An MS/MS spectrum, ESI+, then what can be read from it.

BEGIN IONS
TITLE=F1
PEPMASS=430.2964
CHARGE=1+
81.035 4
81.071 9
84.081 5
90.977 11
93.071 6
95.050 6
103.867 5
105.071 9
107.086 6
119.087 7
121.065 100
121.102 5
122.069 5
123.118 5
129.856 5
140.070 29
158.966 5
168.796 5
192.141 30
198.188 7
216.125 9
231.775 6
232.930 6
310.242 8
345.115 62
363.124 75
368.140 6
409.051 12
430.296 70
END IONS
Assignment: Tentative composition C26H40NO4+. Eluted at 4.1 min.

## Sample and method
Source: Zea mays
MS platform: Q-Exactive
Preparation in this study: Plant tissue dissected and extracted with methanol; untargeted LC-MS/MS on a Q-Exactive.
Material: corn plant tissue
Treatment: untreated control
Extract: methanol
Data set: Corn-Bacillus Interaction V
Keywords: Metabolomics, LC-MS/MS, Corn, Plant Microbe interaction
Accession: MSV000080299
